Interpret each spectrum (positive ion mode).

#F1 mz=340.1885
- Very strong (above 50% of base peak): 340.189 [C19H27NNaO3+ precursor],86.097 [C5H12N+]
- Strong (20-50%): 132.102 [C6H14NO2+],102.055 [C4H8NO2+]
- Medium (5-20%): 322.243,188.068 [C9H11NNaO2+],130.050 [C5H8NO3+],121.101 [C9H13+],109.101 [C8H13+],104.060,103.058,95.086 [C7H11+],85.048,84.045 [C4H6NO+],81.070 [C6H9+],72.081 [C4H10N+],69.070 [C5H9+],67.055 [C5H7+]
What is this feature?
C19H27NNaO3+; most likely C19H27NO3 as [M+Na]+. No structure assigned. Another ion of the same compound would help confirm this. Observed at 5.8 min.

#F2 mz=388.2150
- Very strong (above 50% of base peak): 130.050 [C5H8NO3+],122.027 [C3H8NO2S+]
- Strong (20-50%): 216.150,207.175 [C14H23O+],164.038 [C5H10NO3S+],146.027 [C5H8NO2S+],120.081 [C8H10N+],118.032 [C4H8NOS+],95.049 [C6H7O+],84.045 [C4H6NO+],76.022 [C2H6NS+]
- Medium (5-20%): 223.151 [C14H23S+],189.163 [C14H21+],107.085 [C8H11+],95.086 [C7H11+],83.086 [C6H11+],81.070 [C6H9+],69.070 [C5H9+]
What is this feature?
C19H34NO5S+; most likely C19H33NO5S as [M+H]+. No structure assigned. Observed at 5.9 min.
Candidates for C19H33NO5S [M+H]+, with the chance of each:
CCCCCCCCCC=CC(CC(=O)O)SCC(NC(C)=O)C(=O)O (in silico) (9%)
CCCCCCCCCC1CC(SCC(NC(C)=O)C(=O)O)CC(=O)O1 (in silico) (3%)
something else (88%)

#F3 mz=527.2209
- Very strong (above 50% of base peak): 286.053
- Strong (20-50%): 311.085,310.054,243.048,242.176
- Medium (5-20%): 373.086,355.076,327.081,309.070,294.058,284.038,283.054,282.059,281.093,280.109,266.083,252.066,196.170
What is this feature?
Tentative formulas, best first: C28H35N2O6S+ 0.32. Observed at 5.9 min.

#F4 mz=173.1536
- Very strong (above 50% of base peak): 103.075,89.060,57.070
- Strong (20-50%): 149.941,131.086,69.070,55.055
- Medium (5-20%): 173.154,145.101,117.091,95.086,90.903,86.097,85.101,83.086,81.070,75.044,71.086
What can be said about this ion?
Losses from the precursor: C4H8 to 117.091. Small ions: 117.091 C6H13O2+, 103.075 C5H11O2+, 89.060 C4H9O2+, 85.101 C6H13+, 83.086 C6H11+, 75.044 C3H7O2+, 71.086 C5H11+, 69.070 C5H9+, 57.070 C4H9+, 55.055 C4H7+. Commonly read as 89.060 (polyethylene glycol unit), though other structures fit. Observed at 5.9 min.

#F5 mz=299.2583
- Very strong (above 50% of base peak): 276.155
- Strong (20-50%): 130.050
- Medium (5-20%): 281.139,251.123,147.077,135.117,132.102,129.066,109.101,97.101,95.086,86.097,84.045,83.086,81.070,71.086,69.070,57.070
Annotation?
Tentative composition C18H35O3+. Some main peaks are unassigned, so the spectrum may be mixed. Observed at 6.0 min.

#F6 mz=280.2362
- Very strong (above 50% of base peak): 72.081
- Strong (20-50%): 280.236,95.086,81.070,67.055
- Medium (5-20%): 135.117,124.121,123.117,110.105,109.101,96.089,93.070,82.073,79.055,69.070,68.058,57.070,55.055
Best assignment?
Tentative composition C18H31O2+. What was isolated is the M+1 isotope of that ion. Observed at 6.0 min.

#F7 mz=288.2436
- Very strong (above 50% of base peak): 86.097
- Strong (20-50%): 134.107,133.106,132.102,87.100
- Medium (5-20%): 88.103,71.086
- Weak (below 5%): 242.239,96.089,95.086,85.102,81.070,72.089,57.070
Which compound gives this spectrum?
Small ions: 86.097 C5H12N+, 71.086 C5H11+. Commonly read as 86.097 (leucine or isoleucine immonium), though other structures fit. Observed at 6.1 min.

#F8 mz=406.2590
- Very strong (above 50% of base peak): 148.061 [C5H10NO4+],130.050 [C5H8NO3+]
- Strong (20-50%): 342.196,259.206 [C18H27O+],161.133 [C12H17+],102.055 [C4H8NO2+],84.045 [C4H6NO+]
- Medium (5-20%): 406.257 [C23H36NO5+ precursor],360.207,246.138,241.195 [C18H25+],175.148 [C13H19+],171.117 [C13H15+],147.117 [C11H15+],133.101 [C10H13+],119.086 [C9H11+],105.070 [C8H9+],81.070 [C6H9+]
Annotation?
C23H36NO5+; most likely C23H35NO5 as [M+H]+. No structure assigned. Class: Carboxylic acids and derivatives. Observed at 6.1 min.

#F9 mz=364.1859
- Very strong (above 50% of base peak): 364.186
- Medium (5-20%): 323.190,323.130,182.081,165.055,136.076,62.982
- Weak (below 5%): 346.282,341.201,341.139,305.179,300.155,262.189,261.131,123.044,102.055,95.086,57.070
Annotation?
Small ions: 136.076 C8H10NO+, 102.055 C4H8NO2+, 95.086 C7H11+, 57.070 C4H9+. Commonly read as 136.076 (tyrosine immonium), though other structures fit. Observed at 6.1 min.

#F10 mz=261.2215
- Very strong (above 50% of base peak): 261.222 [C18H29O+ precursor],243.211 [C18H27+ (H2O lost)]
- Strong (20-50%): 135.117 [C10H15+],121.101 [C9H13+]
- Medium (5-20%): 187.149 [C14H19+ (C4H10O lost)],173.133 [C13H17+ (C5H12O lost)],163.148 [C12H19+ (C6H10O lost)],161.133 [C12H17+],159.117 [C12H15+],149.133 [C11H17+],147.117 [C11H15+],145.101 [C11H13+],133.101 [C10H13+],131.086 [C10H11+],107.086 [C8H11+],95.086 [C7H11+],93.070 [C7H9+],81.070 [C6H9+]
What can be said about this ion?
Tentatively the lipid FA 18:3 (C18H30O2, [M+H-H2O]+). Observed at 6.2 min.

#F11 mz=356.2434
- Very strong (above 50% of base peak): 148.061 [C5H10NO4+],130.050 [C5H8NO3+]
- Strong (20-50%): 102.055 [C4H8NO2+],84.045 [C4H6NO+]
- Medium (5-20%): 356.243 [C19H34NO5+ precursor],315.193,191.179 [C14H23+],121.101 [C9H13+],109.101 [C8H13+],97.101 [C7H13+],95.086 [C7H11+],69.070 [C5H9+]
- Weak (below 5%): 209.190,93.070,83.086,81.070,72.081,67.055
Annotation?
Tentatively the lipid FA 14:1 amide of glutamic acid (C19H33NO5, [M+H]+). Observed at 6.2 min.

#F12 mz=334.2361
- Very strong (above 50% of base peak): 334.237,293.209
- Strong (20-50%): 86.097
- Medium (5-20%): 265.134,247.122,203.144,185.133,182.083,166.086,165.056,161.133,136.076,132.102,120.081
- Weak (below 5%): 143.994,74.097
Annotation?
Small ions: 132.102 C6H14NO2+, 120.081 C8H10N+, 86.097 C5H12N+. Commonly read as 120.081 (phenylalanine immonium), 86.097 (leucine or isoleucine immonium), though other structures fit. Observed at 6.3 min.

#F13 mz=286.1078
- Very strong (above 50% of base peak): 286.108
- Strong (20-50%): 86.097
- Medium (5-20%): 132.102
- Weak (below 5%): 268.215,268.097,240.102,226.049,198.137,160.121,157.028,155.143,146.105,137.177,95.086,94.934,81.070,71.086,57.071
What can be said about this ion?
C16H16NO4+; most likely C16H15NO4 as [M+H]+. No structure assigned. Observed at 6.4 min.

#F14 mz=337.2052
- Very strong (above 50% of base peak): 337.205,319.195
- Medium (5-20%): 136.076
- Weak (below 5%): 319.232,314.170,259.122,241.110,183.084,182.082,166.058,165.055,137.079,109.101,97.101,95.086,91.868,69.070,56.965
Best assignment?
Losses from the precursor: H2O to 319.195. Small ions: 136.076 C8H10NO+. Tentative formulas, best first: C16H33O5S+ 0.08. Observed at 6.5 min.

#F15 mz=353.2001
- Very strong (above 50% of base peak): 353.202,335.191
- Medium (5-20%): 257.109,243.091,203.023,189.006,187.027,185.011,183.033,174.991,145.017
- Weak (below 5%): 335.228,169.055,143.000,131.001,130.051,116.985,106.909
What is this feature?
Losses from the precursor: H2O to 335.191. Small ions: 130.051 C5H8NO3+. Observed at 6.7 min.

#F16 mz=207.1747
- Very strong (above 50% of base peak): 207.175 [C14H23O+ precursor],189.164 [C14H21+ (H2O lost)],115.964
- Strong (20-50%): 147.117 [C11H15+ (C3H8O lost)],133.975,133.101 [C10H13+ (C4H10O lost)],119.086 [C9H11+ (C5H12O lost)],109.101 [C8H13+ (C6H10O lost)],95.086 [C7H11+],81.070 [C6H9+]
- Medium (5-20%): 184.002,163.148 [C12H19+ (C2H4O lost)],161.133 [C12H17+ (C2H6O lost)],123.117 [C9H15+ (C5H8O lost)],107.086 [C8H11+],105.070 [C8H9+],93.070 [C7H9+],67.055 [C5H7+]
Which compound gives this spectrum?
C14H23O+; most likely C14H22O as [M+H]+. No structure assigned. Observed at 6.9 min.

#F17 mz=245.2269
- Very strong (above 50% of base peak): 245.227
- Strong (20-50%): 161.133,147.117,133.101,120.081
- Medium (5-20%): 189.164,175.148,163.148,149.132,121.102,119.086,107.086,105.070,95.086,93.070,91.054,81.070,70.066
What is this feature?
Losses from the precursor: C4H8 to 189.164. Small ions: 163.148 C12H19+, 161.133 C12H17+, 149.132 C11H17+, 147.117 C11H15+, 133.101 C10H13+, 121.102 C9H13+, 119.086 C9H11+, 107.086 C8H11+, 105.070 C8H9+, 95.086 C7H11+, 93.070 C7H9+, 91.054 C7H7+, 81.070 C6H9+. Commonly read as 91.054 (benzyl or tropylium), though other structures fit. Observed at 7.2 min.

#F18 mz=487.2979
- Very strong (above 50% of base peak): 375.173 [C21H28O4P+]
- Strong (20-50%): 319.110 [C17H20O4P+],263.047 [C13H12O4P+],57.070 [C4H9+]
- Medium (5-20%): 431.236 [C25H36O4P+ (C4H8 lost)]
- Weak (below 5%): 360.141
What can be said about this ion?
[M+H]+ of C29H43O4P; best candidate, uncertain: CC(C)(C)c1cc2c(c(C(C)(C)C)c1)OP(=O)(O)Oc1c(cc(C(C)(C)C)cc1C(C)(C)C)C2. Observed at 7.6 min.
Candidates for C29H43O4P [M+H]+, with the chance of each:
CC(C)(C)c1cc2c(c(C(C)(C)C)c1)OP(=O)(O)Oc1c(cc(C(C)(C)C)cc1C(C)(C)C)C2 (54%)
CC(C)(C)c1ccc2c(C(C)(C)C)c1Cc1c(C(C)(C)C)ccc(c1C(C)(C)C)OP(=O)(O)O2 (4%)
COP1(=O)Oc2c(cc(C(C)(C)C)cc2C(C)(C)C)-c2cc(C(C)(C)C)cc(C(C)(C)C)c2O1 (4%)
CC(C)(C)c1cc2c(c(C(C)(C)C)c1)Cc1c(cc(C(C)(C)C)cc1C(C)(C)C)OP(=O)(O)O2 (4%)
something else (34%)

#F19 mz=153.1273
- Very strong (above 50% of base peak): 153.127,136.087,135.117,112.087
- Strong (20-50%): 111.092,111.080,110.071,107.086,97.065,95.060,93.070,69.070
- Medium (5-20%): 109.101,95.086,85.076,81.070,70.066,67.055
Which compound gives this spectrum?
Losses from the precursor: H2O to 135.117, C3H6 to 111.080, C2H6O to 107.086, C4H8 to 97.065. Small ions: 135.117 C10H15+, 112.087 C5H10N3+, 111.092 C6H11N2+, 110.071 C5H8N3+, 109.101 C8H13+, 107.086 C8H11+, 97.065 C6H9O+, 95.086 C7H11+, 95.060 C5H7N2+, 93.070 C7H9+, 85.076 C4H9N2+, 81.070 C6H9+, 69.070 C5H9+, 67.055 C5H7+. Commonly read as 110.071 (histidine immonium), though other structures fit. Observed at 10.4 min.

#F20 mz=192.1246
- Very strong (above 50% of base peak): 192.125 [C9H14N5+ precursor],146.097
- Strong (20-50%): 175.098 [C9H11N4+ (NH3 lost)],151.098 [C7H11N4+ (C2H3N lost)],150.103 [C8H12N3+ (CH2N2 lost)],149.082 [C7H9N4+ (C2H5N lost)],110.071 [C5H8N3+ (C4H6N2 lost)]
- Medium (5-20%): 152.106 [C7H12N4+•],134.071 [C7H8N3+ (C2H6N2 lost)],125.082 [C5H9N4+ (C4H5N lost)],124.087 [C6H10N3+ (C3H4N2 lost)],120.081,119.049,112.087 [C5H10N3+ (C4H4N2 lost)],111.079,109.076 [C6H9N2+ (C3H5N3 lost)],68.050 [C4H6N+],56.050 [C3H6N+]
Best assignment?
Tentative composition C9H14N5+. Observed at 11.4 min.

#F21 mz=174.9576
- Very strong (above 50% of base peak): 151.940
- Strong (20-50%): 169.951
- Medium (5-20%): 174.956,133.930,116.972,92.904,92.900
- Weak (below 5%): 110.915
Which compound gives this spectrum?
Reads as inorganic or metal-containing ion. Observed at 11.9 min.

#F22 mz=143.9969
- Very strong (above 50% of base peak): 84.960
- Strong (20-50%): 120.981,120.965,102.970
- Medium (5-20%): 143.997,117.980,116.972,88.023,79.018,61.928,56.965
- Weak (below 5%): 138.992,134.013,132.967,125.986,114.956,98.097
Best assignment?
Reads as inorganic or metal-containing ion. Observed at 12.0 min.

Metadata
Study organism: Bacteria
Mass spectrometer: Q Exactive
Preparation in this study: Methanol extraction of cultures; C18 reversed-phase UHPLC, Thermo Q Exactive, positive polarity data-dependent LC-MS/MS.
Strain: JB182
Title: Cheese culture extracts 20190516
Keywords: cheese, bacteria, siderophore
Repository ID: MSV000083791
